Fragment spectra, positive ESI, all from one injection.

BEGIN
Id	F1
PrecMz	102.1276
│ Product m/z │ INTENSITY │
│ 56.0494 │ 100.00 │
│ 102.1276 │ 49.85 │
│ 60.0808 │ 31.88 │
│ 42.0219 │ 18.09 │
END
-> Likely formula C6H15N ([M+H]+, ion C6H16N+). RT = 18.2 min CE 50.

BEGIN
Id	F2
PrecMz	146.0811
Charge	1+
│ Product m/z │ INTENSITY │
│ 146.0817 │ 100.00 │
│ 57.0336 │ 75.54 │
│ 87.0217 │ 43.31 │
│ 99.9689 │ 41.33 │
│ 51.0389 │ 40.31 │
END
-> Ion formula probably C6H12NO3+. RT = 18.2 min CE 50.

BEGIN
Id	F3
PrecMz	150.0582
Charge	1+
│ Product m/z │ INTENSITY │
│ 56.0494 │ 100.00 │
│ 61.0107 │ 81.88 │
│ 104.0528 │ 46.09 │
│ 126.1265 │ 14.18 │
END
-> Likely formula C5H11NO2S ([M+H]+, ion C5H12NO2S+). Likely class: Carboxylic acids and derivatives. Confidence 0.80. RT = 18.2 min CE 50.
Fragment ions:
56.0494: C3H6N+
61.0107: C2H5S+
104.0528: C4H10NS+
Ranked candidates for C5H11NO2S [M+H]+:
Methionine, CSCCC(N)C(=O)O 0.32
something else 0.68

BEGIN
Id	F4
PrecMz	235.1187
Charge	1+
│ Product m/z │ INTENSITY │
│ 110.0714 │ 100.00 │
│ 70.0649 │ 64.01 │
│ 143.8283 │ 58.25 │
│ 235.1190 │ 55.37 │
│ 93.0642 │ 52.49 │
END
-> Likely Cyclo(his-pro), O=C1C(Cc2cnc[nH]2)N=C(O)C2CCCN12 (C11H14N4O2, [M+H]+). Likely class: Carboxylic acids and derivatives. A better scan would help confirm this. Confidence 0.90. RT = 18.2 min CE 50.
Fragment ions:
70.0649: C4H8N+ pyrrolinium (proline/pyrrolidine immonium)
110.0714: C5H8N3+ histidine immonium
235.1190: C11H15N4O2+ (precursor)
Ranked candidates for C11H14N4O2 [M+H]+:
Cyclo(his-pro), O=C1C(Cc2cnc[nH]2)N=C(O)C2CCCN12 0.90
something else 0.10

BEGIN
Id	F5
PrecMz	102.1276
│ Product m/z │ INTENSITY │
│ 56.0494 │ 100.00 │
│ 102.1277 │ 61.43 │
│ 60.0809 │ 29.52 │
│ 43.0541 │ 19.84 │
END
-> The ion is C6H16N+. RT = 18.2 min CE 50.

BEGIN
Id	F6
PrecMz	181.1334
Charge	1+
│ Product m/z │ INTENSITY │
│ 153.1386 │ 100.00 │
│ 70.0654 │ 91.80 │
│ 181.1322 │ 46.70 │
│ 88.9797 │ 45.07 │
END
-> Likely formula C10H16N2O ([M+H]+, ion C10H17N2O+). Confidence 0.72. RT = 18.2 min CE 50.
Fragment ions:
70.0654: C4H8N+
153.1386: C9H17N2+
181.1322: C10H17N2O+ (precursor)
Ranked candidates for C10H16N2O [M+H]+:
Smipine, O=CN1CCCCC1C1=NCCC1 0.15
2-(3,4-dihydro-2H-pyrrol-4-yl)piperidine-1-carbaldehyde, O=CN1CCCCC1C1C=NCC1 0.04
something else 0.81

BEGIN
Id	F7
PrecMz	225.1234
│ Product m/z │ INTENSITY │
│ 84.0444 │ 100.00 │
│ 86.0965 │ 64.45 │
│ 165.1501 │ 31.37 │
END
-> The ion is C11H17N2O3+. A better scan would help confirm this. Confidence 0.97. RT = 18.3 min CE 50.
Fragment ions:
84.0444: C4H6NO+
86.0965: C5H12N+

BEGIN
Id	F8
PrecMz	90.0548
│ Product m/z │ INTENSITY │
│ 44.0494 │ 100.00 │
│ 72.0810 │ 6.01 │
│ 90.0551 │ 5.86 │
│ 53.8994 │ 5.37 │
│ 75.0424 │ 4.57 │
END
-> Likely formula C3H7NO2 ([M+H]+, ion C3H8NO2+). Confidence 0.73. RT = 18.3 min CE 50.
Fragment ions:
44.0494: C2H6N+
90.0551: C3H8NO2+ (precursor)
Ranked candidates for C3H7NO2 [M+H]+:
Sarcosine, CNCC(=O)O 0.26
something else 0.74

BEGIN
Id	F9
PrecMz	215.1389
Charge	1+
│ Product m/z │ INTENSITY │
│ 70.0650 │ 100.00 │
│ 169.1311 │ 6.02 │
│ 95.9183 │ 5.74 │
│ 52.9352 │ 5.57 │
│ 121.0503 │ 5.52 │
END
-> Likely formula C10H18N2O3 ([M+H]+, ion C10H19N2O3+). Likely class: Carboxylic acids and derivatives. Confidence 0.76. RT = 18.2 min CE 50.
Fragment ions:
70.0650: C4H8N+
Ranked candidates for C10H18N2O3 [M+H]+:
H-Pro-Val-OH, CC(C)C(NC(=O)C1CCCN1)C(=O)O 0.28
something else 0.72

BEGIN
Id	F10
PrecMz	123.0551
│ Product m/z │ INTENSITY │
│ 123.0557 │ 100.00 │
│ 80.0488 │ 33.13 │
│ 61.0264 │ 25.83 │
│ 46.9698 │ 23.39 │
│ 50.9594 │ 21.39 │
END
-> Ion formula probably C6H7N2O+. The spectrum may be mixed. RT = 18.3 min CE 50.

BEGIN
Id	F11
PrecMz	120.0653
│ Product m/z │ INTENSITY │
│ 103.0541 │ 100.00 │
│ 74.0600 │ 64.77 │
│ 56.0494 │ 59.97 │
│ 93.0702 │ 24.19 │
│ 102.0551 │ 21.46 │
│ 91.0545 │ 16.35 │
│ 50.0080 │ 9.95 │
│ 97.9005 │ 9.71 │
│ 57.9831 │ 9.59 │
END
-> The ion is C4H10NO3+. Likely class: Carboxylic acids and derivatives. Confidence 1.00. RT = 18.2 min CE 50.
Fragment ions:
56.0494: C3H6N+
74.0600: C3H8NO+
102.0551: C4H8NO2+

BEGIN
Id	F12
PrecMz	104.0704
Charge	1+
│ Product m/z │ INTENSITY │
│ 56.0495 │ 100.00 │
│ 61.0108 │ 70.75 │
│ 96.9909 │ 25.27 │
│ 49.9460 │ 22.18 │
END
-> The ion is C4H10NO2+. RT = 18.2 min CE 50.

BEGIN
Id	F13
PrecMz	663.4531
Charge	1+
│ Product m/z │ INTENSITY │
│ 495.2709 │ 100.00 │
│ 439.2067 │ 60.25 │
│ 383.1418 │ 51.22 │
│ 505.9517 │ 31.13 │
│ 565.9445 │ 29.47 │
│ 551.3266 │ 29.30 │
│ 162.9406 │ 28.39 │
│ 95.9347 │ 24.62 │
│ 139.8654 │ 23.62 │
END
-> The ion is C42H64O4P+. A better scan would help confirm this. Much of the strong signal is not assigned to this ion. RT = 18.2 min CE 50.

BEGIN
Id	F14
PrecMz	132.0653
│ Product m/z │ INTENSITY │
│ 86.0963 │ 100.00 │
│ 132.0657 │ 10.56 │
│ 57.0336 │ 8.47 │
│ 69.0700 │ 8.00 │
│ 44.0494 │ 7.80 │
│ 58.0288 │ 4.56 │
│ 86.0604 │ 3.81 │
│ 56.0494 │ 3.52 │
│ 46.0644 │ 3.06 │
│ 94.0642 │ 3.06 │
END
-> The ion is C5H10NO3+. Much of the strong signal is not assigned to this ion. The spectrum may be mixed. RT = 18.2 min CE 50.

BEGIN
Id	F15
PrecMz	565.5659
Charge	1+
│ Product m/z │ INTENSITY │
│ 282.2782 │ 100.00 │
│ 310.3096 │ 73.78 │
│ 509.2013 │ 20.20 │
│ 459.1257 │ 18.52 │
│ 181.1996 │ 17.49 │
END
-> The ion is C36H73N2O2+. RT = 18.2 min CE 50.

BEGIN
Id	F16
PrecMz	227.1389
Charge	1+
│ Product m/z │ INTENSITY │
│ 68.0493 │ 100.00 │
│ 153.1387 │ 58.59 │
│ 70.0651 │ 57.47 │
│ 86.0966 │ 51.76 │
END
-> Likely formula C11H18N2O3 ([M+H]+, ion C11H19N2O3+). Likely class: Carboxylic acids and derivatives. Confidence 0.85. RT = 18.3 min CE 50.
Fragment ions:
68.0493: C4H6N+
70.0651: C4H8N+
86.0966: C5H12N+
153.1387: C9H17N2+

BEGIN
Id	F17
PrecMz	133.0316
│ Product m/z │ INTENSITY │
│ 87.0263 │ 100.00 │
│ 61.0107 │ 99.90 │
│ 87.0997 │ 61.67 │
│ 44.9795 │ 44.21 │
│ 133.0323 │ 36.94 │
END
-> Likely formula C5H8O2S ([M+H]+, ion C5H9O2S+). Confidence 0.71. The spectrum may be mixed. RT = 18.3 min CE 50.
Fragment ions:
44.9795: CHS+
61.0107: C2H5S+
87.0263: C4H7S+
133.0323: C5H9O2S+ (precursor)
Ranked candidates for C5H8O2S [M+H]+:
3-methylsulfanyloxolan-2-one, CSC1CCOC1=O 0.19
something else 0.81

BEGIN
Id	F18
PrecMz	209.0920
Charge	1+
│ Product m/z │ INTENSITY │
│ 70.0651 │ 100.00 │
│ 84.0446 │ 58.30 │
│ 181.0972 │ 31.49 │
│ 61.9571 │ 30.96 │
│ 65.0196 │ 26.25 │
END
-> Ion formula probably C10H13N2O3+. Confidence 0.72. RT = 18.3 min CE 50.
Fragment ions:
70.0651: C4H8N+
84.0446: C4H6NO+
181.0972: C9H13N2O2+

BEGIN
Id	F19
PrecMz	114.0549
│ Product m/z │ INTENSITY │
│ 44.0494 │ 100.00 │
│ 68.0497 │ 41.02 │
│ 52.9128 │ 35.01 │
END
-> Likely formula C5H7NO2 ([M+H]+, ion C5H8NO2+). Confidence 0.74. The spectrum may be mixed. RT = 18.2 min CE 50.
Fragment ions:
44.0494: C2H6N+
68.0497: C4H6N+
Ranked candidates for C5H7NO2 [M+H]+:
Propargylglycine, C#CCC(N)C(=O)O 0.25
2,5-Dihydro-1H-pyrrole-2-carboxylic acid, O=C(O)C1C=CCN1 0.06
Acetic acid, 2-(prop-2-ynylamino)-, C#CCNCC(=O)O 0.05
something else 0.64

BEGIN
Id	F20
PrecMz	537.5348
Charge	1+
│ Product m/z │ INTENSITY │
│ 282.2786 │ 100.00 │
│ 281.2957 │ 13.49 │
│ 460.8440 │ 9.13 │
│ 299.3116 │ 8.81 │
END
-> Tentatively N-[2-(hexadecanoylamino)ethyl]hexadecanamide, CCCCCCCCCCCCCCCC(=O)NCCNC(=O)CCCCCCCCCCCCCCC or a related isomer (C34H68N2O2, [M+H]+). Likely class: Fatty Acyls. Confidence 0.52. RT = 18.2 min CE 50.
Fragment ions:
281.2957: C18H37N2+
282.2786: C18H36NO+
Ranked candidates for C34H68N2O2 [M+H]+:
N-[2-(hexadecanoylamino)ethyl]hexadecanamide, CCCCCCCCCCCCCCCC(=O)NCCNC(=O)CCCCCCCCCCCCCCC 0.41
something else 0.59

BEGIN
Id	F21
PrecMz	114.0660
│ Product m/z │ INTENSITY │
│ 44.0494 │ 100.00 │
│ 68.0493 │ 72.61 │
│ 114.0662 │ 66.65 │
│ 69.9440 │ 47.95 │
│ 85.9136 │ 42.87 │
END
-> Likely formula C4H7N3O ([M+H]+, ion C4H8N3O+). The spectrum may be mixed. RT = 18.2 min CE 50.

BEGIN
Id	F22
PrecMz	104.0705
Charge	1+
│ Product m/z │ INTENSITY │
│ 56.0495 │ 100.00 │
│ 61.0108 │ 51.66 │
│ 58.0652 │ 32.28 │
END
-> Likely formula C4H9NO2 ([M+H]+, ion C4H10NO2+). Confidence 0.85. RT = 18.3 min CE 50.
Fragment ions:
56.0495: C3H6N+
58.0652: C3H8N+
Ranked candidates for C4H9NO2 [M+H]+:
(3-aminooxetan-3-yl)methanol, NC1(CO)COC1 0.11
something else 0.89

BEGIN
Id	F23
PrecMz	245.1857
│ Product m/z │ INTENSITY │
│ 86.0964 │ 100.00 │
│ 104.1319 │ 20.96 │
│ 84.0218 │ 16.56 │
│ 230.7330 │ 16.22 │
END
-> Ion formula probably C12H25N2O3+. Likely class: Carboxylic acids and derivatives. Confidence 0.89. RT = 18.2 min CE 50.
Fragment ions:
86.0964: C5H12N+
Ranked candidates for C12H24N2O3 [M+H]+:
Leucylleucine, CC(C)CC(N)C(=O)NC(CC(C)C)C(=O)O 0.26
something else 0.74

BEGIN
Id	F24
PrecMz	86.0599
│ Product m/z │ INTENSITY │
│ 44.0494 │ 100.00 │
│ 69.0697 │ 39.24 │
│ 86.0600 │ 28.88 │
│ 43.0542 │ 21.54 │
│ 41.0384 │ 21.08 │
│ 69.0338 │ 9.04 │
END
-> Likely formula C4H7NO ([M+H]+, ion C4H8NO+). Confidence 0.88. The spectrum may be mixed. RT = 18.2 min CE 50.
Fragment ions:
41.0384: C3H5+
43.0542: C3H7+
44.0494: C2H6N+
69.0338: C4H5O+
86.0600: C4H8NO+ (precursor)
Ranked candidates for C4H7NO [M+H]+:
pyrrolidin-3-one, O=C1CCNC1 0.10
2-methylazetidin-3-one, CC1NCC1=O 0.03
something else 0.87

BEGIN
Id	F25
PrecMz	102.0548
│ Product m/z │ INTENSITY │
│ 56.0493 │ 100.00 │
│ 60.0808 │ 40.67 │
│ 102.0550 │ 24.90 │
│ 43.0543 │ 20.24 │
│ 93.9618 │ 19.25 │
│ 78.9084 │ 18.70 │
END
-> Likely formula C4H7NO2 ([M+H]+, ion C4H8NO2+). Confidence 0.79. The spectrum may be mixed. RT = 18.2 min CE 50.
Fragment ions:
43.0543: C3H7+
56.0493: C3H6N+
102.0550: C4H8NO2+ (precursor)

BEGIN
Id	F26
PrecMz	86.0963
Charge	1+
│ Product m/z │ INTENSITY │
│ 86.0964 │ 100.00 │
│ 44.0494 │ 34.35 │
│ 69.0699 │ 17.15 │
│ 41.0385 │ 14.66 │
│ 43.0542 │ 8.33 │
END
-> Likely formula C5H11N ([M+H]+, ion C5H12N+). Confidence 0.74. RT = 18.3 min CE 50.
Fragment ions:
41.0385: C3H5+
43.0542: C3H7+
44.0494: C2H6N+
69.0699: C5H9+
86.0964: C5H12N+ (precursor)
Ranked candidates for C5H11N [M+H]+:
pentan-2-imine, CCCC(C)=N 0.14
2-methylbutan-1-imine, CCC(C)C=N 0.03
something else 0.83

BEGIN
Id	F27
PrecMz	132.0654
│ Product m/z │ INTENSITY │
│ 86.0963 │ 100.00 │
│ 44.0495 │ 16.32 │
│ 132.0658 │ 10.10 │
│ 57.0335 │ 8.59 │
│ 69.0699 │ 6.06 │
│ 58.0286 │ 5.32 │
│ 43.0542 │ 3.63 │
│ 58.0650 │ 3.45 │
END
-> The ion is C5H10NO3+. Much of the strong signal is not assigned to this ion. The spectrum may be mixed. RT = 18.2 min CE 50.

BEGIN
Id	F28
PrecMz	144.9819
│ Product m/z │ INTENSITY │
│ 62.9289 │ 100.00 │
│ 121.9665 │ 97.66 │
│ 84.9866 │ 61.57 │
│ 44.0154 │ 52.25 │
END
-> Likely inorganic or metal-containing ion. Confidence 0.65. RT = 18.2 min CE 50.

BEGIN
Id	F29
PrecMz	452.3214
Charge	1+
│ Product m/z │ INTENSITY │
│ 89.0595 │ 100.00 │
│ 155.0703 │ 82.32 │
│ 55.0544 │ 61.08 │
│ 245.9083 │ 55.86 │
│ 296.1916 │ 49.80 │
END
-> [M+NH4]+ of C22H42O8; best candidate, uncertain: Bis[2-(2-butoxyethoxy)ethyl] hexandioate, CCCCOCCOCCOC(=O)CCCCC(=O)OCCOCCOCCCC. A better scan would help confirm this. Confidence 0.68. RT = 18.2 min CE 50.
Fragment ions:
55.0544: C4H7+
89.0595: C4H9O2+
155.0703: C8H11O3+
Ranked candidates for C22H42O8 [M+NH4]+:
Bis[2-(2-butoxyethoxy)ethyl] hexandioate, CCCCOCCOCCOC(=O)CCCCC(=O)OCCOCCOCCCC 0.68
bis[2-[2-(2-methylpropoxy)ethoxy]ethyl] hexanedioate, CC(C)COCCOCCOC(=O)CCCCC(=O)OCCOCCOCC(C)C 0.04
something else 0.28

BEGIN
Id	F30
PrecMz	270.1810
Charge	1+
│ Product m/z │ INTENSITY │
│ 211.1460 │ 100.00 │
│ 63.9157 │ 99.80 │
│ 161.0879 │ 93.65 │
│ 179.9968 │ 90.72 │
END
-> Ion formula probably C13H24N3O3+. A better scan would help confirm this. Much of the strong signal is not assigned to this ion. RT = 18.2 min CE 50.

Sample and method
Mass spectrometer: Thermo Orbitrap Exploris 240
Sample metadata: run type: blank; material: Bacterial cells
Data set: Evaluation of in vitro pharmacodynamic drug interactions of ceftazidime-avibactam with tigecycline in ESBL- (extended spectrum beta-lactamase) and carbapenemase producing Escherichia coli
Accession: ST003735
